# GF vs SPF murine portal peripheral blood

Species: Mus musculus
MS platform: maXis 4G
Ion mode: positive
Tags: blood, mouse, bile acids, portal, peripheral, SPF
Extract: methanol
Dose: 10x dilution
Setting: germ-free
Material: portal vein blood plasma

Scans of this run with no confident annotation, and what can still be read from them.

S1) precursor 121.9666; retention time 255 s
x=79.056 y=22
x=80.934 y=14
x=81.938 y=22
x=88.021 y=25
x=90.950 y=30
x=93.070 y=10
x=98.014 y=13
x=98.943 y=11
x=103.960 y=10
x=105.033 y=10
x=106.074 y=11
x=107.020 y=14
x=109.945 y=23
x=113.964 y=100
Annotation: Likely inorganic or metal-containing ion. A better scan would help confirm this. Confidence 0.70.

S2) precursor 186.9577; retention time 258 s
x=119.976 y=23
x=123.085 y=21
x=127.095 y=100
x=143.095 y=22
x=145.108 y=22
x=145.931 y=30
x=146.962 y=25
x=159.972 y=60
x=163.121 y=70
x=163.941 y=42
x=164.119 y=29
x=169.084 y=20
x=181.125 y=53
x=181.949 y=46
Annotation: Formula: undetermined. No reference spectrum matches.

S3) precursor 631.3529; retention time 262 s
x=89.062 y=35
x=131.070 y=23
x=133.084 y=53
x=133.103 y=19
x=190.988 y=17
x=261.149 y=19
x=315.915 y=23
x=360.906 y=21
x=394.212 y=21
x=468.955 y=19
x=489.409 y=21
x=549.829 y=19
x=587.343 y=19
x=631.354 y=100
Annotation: Best ion formula, uncertain: C28H55O15+. A better scan would help confirm this. Much of the strong signal is not assigned to this ion.

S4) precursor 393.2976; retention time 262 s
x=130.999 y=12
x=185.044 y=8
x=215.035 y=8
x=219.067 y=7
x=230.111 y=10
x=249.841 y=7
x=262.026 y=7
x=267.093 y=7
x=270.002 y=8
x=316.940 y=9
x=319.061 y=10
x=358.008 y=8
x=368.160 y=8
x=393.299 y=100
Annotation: Composition C22H42NaO4+; not identified further. Another ion of the same compound would help confirm this.

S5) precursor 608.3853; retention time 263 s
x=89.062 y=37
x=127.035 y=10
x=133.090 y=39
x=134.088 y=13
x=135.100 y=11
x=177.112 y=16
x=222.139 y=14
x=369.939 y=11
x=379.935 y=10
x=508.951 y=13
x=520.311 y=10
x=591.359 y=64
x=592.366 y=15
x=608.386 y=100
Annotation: Composition C26H58NO14+; not identified further. A better scan would help confirm this.

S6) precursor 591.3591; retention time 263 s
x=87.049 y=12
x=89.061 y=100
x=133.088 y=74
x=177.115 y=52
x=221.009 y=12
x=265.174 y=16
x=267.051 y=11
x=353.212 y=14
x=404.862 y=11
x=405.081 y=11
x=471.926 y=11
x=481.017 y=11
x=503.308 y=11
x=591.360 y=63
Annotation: Best ion formula, uncertain: C26H55O14+. A better scan would help confirm this. Much of the strong signal is not assigned to this ion.

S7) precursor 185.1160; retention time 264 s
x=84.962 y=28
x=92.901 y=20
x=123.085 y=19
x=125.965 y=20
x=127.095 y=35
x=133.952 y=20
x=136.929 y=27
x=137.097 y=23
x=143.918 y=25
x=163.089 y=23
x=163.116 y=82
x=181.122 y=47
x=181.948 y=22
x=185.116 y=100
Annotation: Formula: undetermined. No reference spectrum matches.

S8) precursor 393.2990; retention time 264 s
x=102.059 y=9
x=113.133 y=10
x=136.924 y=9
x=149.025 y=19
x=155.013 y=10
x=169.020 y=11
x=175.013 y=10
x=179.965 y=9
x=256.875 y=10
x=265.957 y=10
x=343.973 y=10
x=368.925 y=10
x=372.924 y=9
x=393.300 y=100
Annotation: Composition C22H42NaO4+; not identified further. Another ion of the same compound would help confirm this.

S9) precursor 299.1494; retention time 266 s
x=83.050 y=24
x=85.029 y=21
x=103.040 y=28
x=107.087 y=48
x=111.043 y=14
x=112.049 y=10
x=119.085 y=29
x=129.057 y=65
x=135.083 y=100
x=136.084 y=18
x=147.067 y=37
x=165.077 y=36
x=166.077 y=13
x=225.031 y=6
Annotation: Mass differences fit C6H12O6 to 119.085. Formula: undetermined. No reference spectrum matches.

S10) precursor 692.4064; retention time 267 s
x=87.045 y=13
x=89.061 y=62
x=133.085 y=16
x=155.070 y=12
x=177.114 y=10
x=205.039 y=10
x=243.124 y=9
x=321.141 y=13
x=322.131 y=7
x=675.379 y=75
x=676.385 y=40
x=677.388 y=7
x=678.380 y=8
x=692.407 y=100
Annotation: C30H62NO16+; most likely C30H58O16 as [M+NH4]+. No structure assigned. A better scan would help confirm this. Confidence 0.86.
Candidates for C30H58O16 [M+NH4]+, with the chance of each: OCCOCCOCCOCCOCCOCCOC1COC2C(OCCOCCOCCOCCOCCOCCO)COC12 (in silico) 7%; O=C(O)CCCCC(=O)OCCOCCOCCOCCOCCOCCOCCOCCOCCOCCOCCOCCO 3%; O=C(CCCCC(=O)OCCOCCOCCOCCOCCOCCO)OCCOCCOCCOCCOCCOCCO (in silico) 3%; something else 87%
Peak formulas, by exact mass: 692.407 C30H62NO16+ (precursor); 675.379 C30H59O16+ loss of NH3; 322.131 C16H20NO6+; 243.124 C12H19O5+; 205.039 C10H7NO4+•; 155.070 C8H11O3+; 89.061 C4H9O2+; 87.045 C4H7O2+

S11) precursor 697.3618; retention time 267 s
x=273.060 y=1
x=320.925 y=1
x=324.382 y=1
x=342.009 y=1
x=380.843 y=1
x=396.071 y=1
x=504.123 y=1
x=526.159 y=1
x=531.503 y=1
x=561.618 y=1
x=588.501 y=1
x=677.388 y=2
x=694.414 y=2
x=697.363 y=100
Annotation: Composition C30H58NaO16+; not identified further. Another ion of the same compound would help confirm this.

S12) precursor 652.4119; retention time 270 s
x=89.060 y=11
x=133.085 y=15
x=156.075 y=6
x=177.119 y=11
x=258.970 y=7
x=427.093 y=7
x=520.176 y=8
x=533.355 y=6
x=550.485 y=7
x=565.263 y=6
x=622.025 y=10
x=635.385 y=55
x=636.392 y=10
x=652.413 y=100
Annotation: Composition C28H62NO15+; not identified further. A better scan would help confirm this.

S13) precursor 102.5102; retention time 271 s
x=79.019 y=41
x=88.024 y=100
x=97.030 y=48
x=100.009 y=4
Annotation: Formula: undetermined. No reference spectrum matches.

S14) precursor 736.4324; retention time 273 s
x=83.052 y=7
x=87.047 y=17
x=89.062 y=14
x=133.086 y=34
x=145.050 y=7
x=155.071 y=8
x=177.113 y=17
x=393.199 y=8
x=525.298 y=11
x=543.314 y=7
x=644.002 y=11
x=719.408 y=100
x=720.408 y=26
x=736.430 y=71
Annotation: Mass differences fit NH3 to 719.408. Formula: undetermined. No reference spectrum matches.

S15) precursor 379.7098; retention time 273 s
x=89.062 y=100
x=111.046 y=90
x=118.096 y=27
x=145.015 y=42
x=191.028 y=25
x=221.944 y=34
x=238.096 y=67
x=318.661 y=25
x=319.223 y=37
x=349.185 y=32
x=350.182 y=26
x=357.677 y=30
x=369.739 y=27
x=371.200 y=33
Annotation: Formula: undetermined. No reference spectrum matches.

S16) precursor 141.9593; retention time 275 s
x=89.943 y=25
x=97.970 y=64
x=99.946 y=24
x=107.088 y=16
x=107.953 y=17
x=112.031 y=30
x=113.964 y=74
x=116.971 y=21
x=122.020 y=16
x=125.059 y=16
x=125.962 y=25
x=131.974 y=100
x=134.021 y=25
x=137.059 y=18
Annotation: Likely inorganic or metal-containing ion. A better scan would help confirm this. Confidence 0.76.

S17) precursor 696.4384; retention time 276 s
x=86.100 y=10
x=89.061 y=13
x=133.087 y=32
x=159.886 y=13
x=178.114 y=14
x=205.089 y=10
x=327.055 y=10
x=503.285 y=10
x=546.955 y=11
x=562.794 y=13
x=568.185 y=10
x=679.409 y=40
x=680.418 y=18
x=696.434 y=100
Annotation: Tentative formulas, best first: C36H62N3O10+ 0.10. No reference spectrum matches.

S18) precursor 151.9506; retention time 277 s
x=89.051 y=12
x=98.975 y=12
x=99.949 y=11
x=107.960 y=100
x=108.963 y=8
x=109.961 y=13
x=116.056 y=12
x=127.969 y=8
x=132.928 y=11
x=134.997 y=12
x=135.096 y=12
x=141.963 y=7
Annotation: Likely inorganic or metal-containing ion. Confidence 0.80.

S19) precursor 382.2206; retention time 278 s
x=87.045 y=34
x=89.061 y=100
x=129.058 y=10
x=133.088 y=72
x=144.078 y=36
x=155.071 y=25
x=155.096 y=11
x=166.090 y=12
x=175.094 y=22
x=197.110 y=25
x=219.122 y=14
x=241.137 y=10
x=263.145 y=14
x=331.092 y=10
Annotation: Formula: undetermined. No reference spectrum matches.

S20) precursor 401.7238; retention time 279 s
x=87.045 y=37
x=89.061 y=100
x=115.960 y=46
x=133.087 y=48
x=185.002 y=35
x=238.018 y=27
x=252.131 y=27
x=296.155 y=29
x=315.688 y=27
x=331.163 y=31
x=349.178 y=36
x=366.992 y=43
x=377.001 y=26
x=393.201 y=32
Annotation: Formula: undetermined. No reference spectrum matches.

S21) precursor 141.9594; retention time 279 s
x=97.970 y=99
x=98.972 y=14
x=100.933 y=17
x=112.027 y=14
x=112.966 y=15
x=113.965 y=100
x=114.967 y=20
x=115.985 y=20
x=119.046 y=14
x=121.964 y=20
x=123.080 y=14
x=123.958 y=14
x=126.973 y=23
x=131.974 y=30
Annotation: Best ion formula, uncertain: C4NO3S+. Much of the strong signal is not assigned to this ion.

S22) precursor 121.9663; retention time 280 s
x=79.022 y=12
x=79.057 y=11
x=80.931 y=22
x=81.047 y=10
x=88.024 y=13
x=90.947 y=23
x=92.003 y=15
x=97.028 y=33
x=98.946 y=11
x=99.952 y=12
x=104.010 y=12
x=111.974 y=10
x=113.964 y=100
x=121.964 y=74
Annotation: Likely inorganic or metal-containing ion. A better scan would help confirm this. Confidence 0.68.

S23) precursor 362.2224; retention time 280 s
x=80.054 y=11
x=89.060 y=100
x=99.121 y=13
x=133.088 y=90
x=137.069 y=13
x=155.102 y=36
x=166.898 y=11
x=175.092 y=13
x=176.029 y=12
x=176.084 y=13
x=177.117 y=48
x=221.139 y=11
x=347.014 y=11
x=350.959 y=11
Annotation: Formula: undetermined. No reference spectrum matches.

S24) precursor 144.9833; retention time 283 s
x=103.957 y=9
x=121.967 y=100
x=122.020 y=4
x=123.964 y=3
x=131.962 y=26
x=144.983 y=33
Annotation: Likely chromium adduct ion: CrC2H7NO3+. A better scan would help confirm this. Confidence 0.84.

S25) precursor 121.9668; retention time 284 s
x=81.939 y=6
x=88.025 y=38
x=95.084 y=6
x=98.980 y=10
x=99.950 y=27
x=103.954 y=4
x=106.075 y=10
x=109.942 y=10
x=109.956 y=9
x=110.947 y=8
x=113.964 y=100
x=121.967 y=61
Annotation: Likely inorganic or metal-containing ion. Confidence 0.80.

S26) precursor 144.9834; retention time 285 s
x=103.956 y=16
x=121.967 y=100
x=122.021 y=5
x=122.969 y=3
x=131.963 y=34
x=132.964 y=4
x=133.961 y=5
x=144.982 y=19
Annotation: Likely chromium adduct ion: CrC2H7NO3+. A better scan would help confirm this. Confidence 0.83.

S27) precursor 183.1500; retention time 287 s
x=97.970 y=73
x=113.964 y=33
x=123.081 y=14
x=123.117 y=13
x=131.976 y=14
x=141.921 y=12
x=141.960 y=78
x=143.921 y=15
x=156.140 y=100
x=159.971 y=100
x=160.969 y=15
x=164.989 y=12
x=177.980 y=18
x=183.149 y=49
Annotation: Composition C10H19N2O+; not identified further. A better scan would help confirm this. Much of the strong signal is not assigned to this ion.

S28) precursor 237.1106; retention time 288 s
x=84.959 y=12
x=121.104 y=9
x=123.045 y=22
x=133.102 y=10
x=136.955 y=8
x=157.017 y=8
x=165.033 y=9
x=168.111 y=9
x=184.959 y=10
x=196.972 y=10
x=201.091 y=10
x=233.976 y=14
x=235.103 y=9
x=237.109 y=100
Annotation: Mass differences fit 2 H2O to 201.091. Formula: undetermined. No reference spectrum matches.

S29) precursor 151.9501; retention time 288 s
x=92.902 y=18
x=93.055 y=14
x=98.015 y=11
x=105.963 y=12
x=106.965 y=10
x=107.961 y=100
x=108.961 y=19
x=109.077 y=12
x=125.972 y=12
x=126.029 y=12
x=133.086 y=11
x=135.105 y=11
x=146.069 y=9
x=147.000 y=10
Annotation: Likely inorganic or metal-containing ion. A better scan would help confirm this. Confidence 0.78.
